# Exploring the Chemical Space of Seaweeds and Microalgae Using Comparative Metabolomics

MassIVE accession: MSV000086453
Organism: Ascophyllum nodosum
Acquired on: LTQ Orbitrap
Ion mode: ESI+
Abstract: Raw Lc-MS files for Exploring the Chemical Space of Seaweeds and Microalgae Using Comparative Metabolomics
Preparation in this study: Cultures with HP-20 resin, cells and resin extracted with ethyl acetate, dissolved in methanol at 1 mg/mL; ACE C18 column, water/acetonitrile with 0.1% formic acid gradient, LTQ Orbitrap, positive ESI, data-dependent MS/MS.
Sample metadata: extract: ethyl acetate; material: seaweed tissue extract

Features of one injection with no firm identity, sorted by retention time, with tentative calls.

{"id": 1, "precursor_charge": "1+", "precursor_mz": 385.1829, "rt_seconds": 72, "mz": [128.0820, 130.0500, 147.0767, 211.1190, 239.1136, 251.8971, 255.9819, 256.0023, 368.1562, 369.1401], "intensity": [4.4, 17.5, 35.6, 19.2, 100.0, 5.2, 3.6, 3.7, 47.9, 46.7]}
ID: Best ion formula, uncertain: C15H25N6O6+. Confidence 0.57.
Peak formulas, by exact mass: 368.1562 C15H22N5O6+ (loss of NH3); 239.1136 C10H15N4O3+; 211.1190 C9H15N4O2+; 147.0767 C5H11N2O3+; 130.0500 C5H8NO3+; 128.0820 C5H10N3O+

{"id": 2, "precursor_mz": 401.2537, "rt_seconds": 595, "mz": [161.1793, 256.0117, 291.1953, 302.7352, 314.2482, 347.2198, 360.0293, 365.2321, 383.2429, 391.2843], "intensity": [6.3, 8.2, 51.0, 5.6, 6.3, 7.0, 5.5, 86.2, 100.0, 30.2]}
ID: Precursor loses H2O to 383.2429, 2 H2O to 365.2321. Candidate ion formulas, none certain: C21H37O7+ (39% of fragment height). The first would be C21H36O7 as [M+H]+. If C21H37O7+: peaks explained: 383.2429 C21H35O6+, 365.2321 C21H33O5+, 291.1953 C18H27O3+. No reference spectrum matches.

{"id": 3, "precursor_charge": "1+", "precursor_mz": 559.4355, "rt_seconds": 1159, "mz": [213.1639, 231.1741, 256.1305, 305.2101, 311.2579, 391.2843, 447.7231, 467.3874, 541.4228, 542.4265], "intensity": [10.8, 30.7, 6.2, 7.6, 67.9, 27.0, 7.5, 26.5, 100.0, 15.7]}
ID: Ion formula C35H59O5+; adduct and structure open. Confidence 0.98.
Peak formulas, by exact mass: 467.3874 C32H51O2+ (loss of C3H8O3); 391.2843 C24H39O4+; 311.2579 C19H35O3+; 231.1741 C16H23O+; 213.1639 C16H21+

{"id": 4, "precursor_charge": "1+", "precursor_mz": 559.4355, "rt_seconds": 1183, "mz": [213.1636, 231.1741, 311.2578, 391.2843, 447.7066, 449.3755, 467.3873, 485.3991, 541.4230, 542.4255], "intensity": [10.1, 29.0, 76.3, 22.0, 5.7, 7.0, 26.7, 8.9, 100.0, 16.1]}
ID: Ion formula C35H59O5+; adduct and structure open. Confidence 0.98.
Peak formulas, by exact mass: 485.3991 C32H53O3+ (loss of C3H6O2); 467.3873 C32H51O2+ (loss of C3H8O3); 391.2843 C24H39O4+; 311.2578 C19H35O3+; 231.1741 C16H23O+; 213.1636 C16H21+

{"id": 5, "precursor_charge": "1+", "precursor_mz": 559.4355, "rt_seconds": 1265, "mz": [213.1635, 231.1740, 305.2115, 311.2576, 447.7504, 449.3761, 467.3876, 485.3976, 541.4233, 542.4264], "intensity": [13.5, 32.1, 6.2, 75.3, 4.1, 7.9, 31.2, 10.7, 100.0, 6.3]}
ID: Ion formula C35H59O5+; adduct and structure open. Class: Glycerolipids. Confidence 0.98.
Peak formulas, by exact mass: 485.3976 C32H53O3+ (loss of C3H6O2); 467.3876 C32H51O2+ (loss of C3H8O3); 311.2576 C19H35O3+; 305.2115 C19H29O3+; 231.1740 C16H23O+; 213.1635 C16H21+

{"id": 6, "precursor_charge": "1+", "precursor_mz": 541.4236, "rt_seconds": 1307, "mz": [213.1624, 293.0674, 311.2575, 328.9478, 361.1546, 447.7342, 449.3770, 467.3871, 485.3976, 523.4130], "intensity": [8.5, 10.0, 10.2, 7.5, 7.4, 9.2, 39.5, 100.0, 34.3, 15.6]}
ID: Best ion formula, uncertain: C35H57O4+. This ion alone may not settle the call. Confidence 0.51.
Peak formulas, by exact mass: 523.4130 C35H55O3+ (loss of H2O); 485.3976 C32H53O3+ (loss of C3H4O); 467.3871 C32H51O2+ (loss of C3H6O2); 449.3770 C32H49O+ (loss of C3H8O3); 311.2575 C19H35O3+

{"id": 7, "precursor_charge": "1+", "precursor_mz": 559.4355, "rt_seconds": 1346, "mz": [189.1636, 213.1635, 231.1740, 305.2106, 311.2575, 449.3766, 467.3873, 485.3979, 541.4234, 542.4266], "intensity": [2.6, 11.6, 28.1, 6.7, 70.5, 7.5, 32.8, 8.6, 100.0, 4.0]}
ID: Ion formula C35H59O5+; adduct and structure open. Confidence 0.98.
Peak formulas, by exact mass: 485.3979 C32H53O3+ (loss of C3H6O2); 467.3873 C32H51O2+ (loss of C3H8O3); 449.3766 C32H49O+; 311.2575 C19H35O3+; 305.2106 C19H29O3+; 231.1740 C16H23O+; 213.1635 C16H21+

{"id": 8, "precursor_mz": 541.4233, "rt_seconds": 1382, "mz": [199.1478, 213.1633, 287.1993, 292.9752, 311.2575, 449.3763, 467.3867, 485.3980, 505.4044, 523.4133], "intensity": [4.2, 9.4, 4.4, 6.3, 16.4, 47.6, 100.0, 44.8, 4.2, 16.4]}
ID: Precursor loses H2O to 523.4133. Candidate ion formulas, none certain: C33H58NaO4+ (62% of fragment height). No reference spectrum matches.

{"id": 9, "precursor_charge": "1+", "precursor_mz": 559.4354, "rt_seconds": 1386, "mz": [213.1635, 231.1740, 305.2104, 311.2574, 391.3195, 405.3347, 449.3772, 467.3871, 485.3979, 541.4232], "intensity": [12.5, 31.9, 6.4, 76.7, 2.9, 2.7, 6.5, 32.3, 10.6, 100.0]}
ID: Ion formula C35H59O5+; adduct and structure open. Confidence 0.98.
Peak formulas, by exact mass: 485.3979 C32H53O3+ (loss of C3H6O2); 467.3871 C32H51O2+ (loss of C3H8O3); 449.3772 C32H49O+; 311.2574 C19H35O3+; 305.2104 C19H29O3+; 231.1740 C16H23O+; 213.1635 C16H21+

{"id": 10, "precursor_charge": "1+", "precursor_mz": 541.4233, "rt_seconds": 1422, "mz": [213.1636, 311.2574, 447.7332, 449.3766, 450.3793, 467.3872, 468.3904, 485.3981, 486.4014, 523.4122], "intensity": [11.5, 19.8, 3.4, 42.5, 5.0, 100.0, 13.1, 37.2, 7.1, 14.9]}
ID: Precursor loses H2O to 523.4122. Candidate ion formulas, none certain: C33H58NaO4+ (68% of fragment height). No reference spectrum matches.

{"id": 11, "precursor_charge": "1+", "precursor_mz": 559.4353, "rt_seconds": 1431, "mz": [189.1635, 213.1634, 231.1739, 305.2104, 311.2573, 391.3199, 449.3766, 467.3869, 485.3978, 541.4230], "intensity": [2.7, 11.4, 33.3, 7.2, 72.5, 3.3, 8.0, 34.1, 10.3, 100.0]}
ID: Ion formula C35H59O5+; adduct and structure open.

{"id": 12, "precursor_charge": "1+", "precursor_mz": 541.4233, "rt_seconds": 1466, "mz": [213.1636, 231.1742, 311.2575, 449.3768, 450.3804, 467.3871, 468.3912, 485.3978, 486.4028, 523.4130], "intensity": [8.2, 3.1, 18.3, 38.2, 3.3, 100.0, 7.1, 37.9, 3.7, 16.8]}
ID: Best ion formula, uncertain: C35H57O4+. This ion alone may not settle the call. Confidence 0.52.
Peak formulas, by exact mass: 523.4130 C35H55O3+ (loss of H2O); 485.3978 C32H53O3+ (loss of C3H4O); 467.3871 C32H51O2+ (loss of C3H6O2); 449.3768 C32H49O+ (loss of C3H8O3); 311.2575 C19H35O3+; 213.1636 C16H21+

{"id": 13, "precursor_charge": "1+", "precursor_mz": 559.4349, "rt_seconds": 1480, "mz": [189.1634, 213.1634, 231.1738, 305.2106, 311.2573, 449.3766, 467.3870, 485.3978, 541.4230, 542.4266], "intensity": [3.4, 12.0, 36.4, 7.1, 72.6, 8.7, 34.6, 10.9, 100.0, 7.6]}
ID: Ion formula C35H59O5+; adduct and structure open. Confidence 0.98.
Peak formulas, by exact mass: 485.3978 C32H53O3+ (loss of C3H6O2); 467.3870 C32H51O2+ (loss of C3H8O3); 449.3766 C32H49O+; 311.2573 C19H35O3+; 305.2106 C19H29O3+; 231.1738 C16H23O+; 213.1634 C16H21+

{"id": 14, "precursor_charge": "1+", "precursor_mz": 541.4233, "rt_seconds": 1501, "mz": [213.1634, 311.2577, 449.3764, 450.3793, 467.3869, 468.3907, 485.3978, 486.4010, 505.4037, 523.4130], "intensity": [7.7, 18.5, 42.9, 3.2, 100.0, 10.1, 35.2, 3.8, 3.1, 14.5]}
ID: Precursor loses H2O to 523.4130. Candidate ion formulas, none certain: C33H58NaO4+ (80% of fragment height). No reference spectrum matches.

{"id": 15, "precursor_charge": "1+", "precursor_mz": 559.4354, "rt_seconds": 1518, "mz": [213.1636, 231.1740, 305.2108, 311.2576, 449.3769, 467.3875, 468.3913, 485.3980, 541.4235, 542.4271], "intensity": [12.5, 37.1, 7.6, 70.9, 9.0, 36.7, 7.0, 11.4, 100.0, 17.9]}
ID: Ion formula C35H59O5+; adduct and structure open. Confidence 0.98.
Peak formulas, by exact mass: 485.3980 C32H53O3+ (loss of C3H6O2); 467.3875 C32H51O2+ (loss of C3H8O3); 449.3769 C32H49O+; 311.2576 C19H35O3+; 305.2108 C19H29O3+; 231.1740 C16H23O+; 213.1636 C16H21+

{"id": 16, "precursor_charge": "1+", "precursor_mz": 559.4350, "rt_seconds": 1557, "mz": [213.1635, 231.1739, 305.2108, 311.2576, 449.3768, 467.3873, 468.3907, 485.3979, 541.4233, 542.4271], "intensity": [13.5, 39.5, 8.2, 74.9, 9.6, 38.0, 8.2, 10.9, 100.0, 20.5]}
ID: Ion formula C35H59O5+; adduct and structure open. Confidence 0.98.
Peak formulas, by exact mass: 485.3979 C32H53O3+ (loss of C3H6O2); 467.3873 C32H51O2+ (loss of C3H8O3); 449.3768 C32H49O+; 311.2576 C19H35O3+; 305.2108 C19H29O3+; 231.1739 C16H23O+; 213.1635 C16H21+

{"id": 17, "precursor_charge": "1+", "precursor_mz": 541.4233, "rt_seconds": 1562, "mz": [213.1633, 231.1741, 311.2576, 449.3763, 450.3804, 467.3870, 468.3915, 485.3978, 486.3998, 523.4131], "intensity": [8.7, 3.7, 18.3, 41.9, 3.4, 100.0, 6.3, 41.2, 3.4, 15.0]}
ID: Precursor loses H2O to 523.4131. Candidate ion formulas, none certain: C33H58NaO4+ (79% of fragment height). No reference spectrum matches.

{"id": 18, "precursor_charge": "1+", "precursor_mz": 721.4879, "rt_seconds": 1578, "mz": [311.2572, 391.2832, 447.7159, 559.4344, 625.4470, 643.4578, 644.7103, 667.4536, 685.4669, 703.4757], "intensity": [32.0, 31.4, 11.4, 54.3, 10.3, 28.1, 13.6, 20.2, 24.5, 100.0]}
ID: Precursor loses H2O to 703.4757, 2 H2O to 685.4669, C6H10O5 to 559.4344. Candidate ion formulas, none certain: C40H66N4NaO6+ (71% of fragment height). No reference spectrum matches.

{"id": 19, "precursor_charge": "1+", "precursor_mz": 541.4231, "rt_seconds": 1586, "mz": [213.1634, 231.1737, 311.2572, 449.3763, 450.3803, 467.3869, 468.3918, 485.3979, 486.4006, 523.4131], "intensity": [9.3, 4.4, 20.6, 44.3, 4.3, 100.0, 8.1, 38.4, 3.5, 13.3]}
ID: Precursor loses H2O to 523.4131. Candidate ion formulas, none certain: C33H58NaO4+ (76% of fragment height). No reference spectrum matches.

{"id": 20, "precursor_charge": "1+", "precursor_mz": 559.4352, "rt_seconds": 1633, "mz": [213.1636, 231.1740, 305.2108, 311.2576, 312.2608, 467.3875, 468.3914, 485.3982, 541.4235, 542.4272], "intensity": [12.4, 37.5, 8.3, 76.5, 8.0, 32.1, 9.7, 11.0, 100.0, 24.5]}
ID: Ion formula C35H59O5+; adduct and structure open. Class: Glycerolipids. Confidence 0.98.
Peak formulas, by exact mass: 485.3982 C32H53O3+ (loss of C3H6O2); 467.3875 C32H51O2+ (loss of C3H8O3); 311.2576 C19H35O3+; 305.2108 C19H29O3+; 231.1740 C16H23O+; 213.1636 C16H21+

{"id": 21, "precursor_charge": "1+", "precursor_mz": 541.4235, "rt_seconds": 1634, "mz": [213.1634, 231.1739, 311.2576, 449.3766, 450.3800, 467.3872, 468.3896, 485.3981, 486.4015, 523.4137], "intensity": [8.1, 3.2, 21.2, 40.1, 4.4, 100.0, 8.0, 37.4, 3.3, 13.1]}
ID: Precursor loses H2O to 523.4137. Candidate ion formulas, none certain: C33H58NaO4+ (67% of fragment height). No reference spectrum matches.

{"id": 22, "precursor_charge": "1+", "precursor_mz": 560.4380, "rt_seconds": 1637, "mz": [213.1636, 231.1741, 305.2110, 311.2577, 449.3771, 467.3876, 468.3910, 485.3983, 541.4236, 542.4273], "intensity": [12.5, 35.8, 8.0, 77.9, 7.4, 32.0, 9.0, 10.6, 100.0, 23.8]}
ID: Best ion formula, uncertain: C35H59O5+.

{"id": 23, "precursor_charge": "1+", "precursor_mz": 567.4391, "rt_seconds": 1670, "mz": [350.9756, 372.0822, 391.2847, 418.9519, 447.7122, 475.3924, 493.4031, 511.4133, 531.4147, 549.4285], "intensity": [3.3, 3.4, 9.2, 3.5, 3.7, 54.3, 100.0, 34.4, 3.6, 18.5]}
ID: Precursor loses H2O to 549.4285. Candidate ion formulas, none certain: C35H60NaO4+ (60% of fragment height). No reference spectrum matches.

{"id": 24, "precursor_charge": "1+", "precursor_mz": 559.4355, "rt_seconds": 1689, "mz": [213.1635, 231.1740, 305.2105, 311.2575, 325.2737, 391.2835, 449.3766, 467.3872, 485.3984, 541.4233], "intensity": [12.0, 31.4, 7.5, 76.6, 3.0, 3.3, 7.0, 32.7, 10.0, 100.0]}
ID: Ion formula C35H59O5+; adduct and structure open. Class: Glycerolipids. Confidence 0.98.
Peak formulas, by exact mass: 485.3984 C32H53O3+ (loss of C3H6O2); 467.3872 C32H51O2+ (loss of C3H8O3); 449.3766 C32H49O+; 311.2575 C19H35O3+; 305.2105 C19H29O3+; 231.1740 C16H23O+; 213.1635 C16H21+

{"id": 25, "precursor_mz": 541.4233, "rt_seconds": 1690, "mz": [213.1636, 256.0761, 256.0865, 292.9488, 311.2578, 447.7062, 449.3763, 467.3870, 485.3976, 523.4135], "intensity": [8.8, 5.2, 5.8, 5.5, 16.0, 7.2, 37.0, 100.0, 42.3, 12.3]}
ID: Precursor loses H2O to 523.4135. Candidate ion formulas, none certain: C33H58NaO4+ (56% of fragment height). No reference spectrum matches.

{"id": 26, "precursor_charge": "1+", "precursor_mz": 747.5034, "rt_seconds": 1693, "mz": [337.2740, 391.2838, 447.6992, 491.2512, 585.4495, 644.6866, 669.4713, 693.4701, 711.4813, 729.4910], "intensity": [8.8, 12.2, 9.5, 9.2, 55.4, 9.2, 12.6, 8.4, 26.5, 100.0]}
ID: Precursor loses H2O to 729.4910, 2 H2O to 711.4813, C6H10O5 to 585.4495. Formula: undetermined. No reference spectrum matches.

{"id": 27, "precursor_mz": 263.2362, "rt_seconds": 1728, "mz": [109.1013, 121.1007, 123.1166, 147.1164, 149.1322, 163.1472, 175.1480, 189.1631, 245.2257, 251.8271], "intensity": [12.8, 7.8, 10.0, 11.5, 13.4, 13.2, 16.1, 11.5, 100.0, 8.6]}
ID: Best ion formula, uncertain: C18H31O+. A better scan would help confirm this. Confidence 0.88.
Peak formulas, by exact mass: 245.2257 C18H29+ (loss of H2O); 189.1631 C14H21+ (loss of C4H10O); 175.1480 C13H19+ (loss of C5H12O); 163.1472 C12H19+; 149.1322 C11H17+; 147.1164 C11H15+; 123.1166 C9H15+; 121.1007 C9H13+; 109.1013 C8H13+

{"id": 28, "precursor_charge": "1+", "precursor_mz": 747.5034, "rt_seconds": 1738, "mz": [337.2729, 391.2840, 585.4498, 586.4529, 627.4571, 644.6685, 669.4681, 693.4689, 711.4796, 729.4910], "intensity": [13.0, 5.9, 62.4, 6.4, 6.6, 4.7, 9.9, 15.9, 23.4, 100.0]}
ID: Precursor loses H2O to 729.4910, C6H10O5 to 585.4498. Formula: undetermined. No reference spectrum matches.

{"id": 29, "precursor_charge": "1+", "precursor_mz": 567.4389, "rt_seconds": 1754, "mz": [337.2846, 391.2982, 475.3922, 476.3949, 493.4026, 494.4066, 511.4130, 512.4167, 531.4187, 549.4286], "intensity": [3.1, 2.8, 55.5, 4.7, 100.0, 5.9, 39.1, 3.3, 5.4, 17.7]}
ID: Precursor loses H2O to 549.4286. Candidate ion formulas, none certain: C30H64O7P+ (77% of fragment height); C35H60NaO4+ (77% of fragment height). The first would be C30H63O7P as [M+H]+. If C30H64O7P+: main product ions: 549.4286 C30H62O6P+, 531.4187 C30H60O5P+, 511.4130 C27H60O6P+, 493.4026 C27H58O5P+, 475.3922 C27H56O4P+. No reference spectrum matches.

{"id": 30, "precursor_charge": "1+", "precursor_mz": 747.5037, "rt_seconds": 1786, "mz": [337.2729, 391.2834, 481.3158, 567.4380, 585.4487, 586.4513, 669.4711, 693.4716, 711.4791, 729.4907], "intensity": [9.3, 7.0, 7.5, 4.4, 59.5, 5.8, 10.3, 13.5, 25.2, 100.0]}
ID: Precursor loses 3 H2O to 693.4716. Candidate ion formulas, none certain: C41H72NaO10+ (74% of fragment height). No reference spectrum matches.

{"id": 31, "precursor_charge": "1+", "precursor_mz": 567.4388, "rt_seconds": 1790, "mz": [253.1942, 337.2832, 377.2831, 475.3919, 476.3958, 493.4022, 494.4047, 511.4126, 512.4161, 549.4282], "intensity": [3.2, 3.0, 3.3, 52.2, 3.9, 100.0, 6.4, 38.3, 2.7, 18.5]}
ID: Precursor loses H2O to 549.4282. Candidate ion formulas, none certain: C35H60NaO4+ (68% of fragment height). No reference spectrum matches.

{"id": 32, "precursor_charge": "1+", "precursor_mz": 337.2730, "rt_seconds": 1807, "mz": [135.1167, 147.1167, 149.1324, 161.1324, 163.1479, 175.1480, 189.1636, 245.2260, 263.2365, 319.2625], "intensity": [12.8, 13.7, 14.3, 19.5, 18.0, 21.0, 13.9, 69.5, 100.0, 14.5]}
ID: C21H37O3+; most likely C21H36O3 as [M+H]+. No structure assigned. Class: Fatty Acyls. Confidence 0.87.
Peak formulas, by exact mass: 319.2625 C21H35O2+ (loss of H2O); 263.2365 C18H31O+ (loss of C3H6O2); 245.2260 C18H29+ (loss of C3H8O3); 189.1636 C14H21+; 175.1480 C13H19+; 163.1479 C12H19+; 161.1324 C12H17+; 149.1324 C11H17+; 147.1167 C11H15+; 135.1167 C10H15+

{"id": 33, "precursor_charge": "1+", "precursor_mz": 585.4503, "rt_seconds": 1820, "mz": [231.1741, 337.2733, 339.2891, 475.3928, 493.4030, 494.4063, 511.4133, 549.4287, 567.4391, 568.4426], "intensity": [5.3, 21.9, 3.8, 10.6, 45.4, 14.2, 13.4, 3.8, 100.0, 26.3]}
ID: Precursor loses H2O to 567.4391. Candidate ion formulas, none certain: C37H61O5+ (78% of fragment height). If C37H61O5+: fragment formulas: 567.4391 C37H59O4+, 511.4133 C34H55O3+, 493.4030 C34H53O2+, 475.3928 C34H51O+, 337.2733 C21H37O3+, 231.1741 C16H23O+. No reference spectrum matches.

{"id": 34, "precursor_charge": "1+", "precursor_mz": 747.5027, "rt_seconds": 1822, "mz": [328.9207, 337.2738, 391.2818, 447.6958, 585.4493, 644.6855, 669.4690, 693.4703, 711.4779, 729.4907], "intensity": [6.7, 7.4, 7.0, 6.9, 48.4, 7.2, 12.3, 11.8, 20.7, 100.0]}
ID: Precursor loses H2O to 729.4907, 3 H2O to 693.4703, C6H10O5 to 585.4493. Formula: undetermined. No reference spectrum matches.
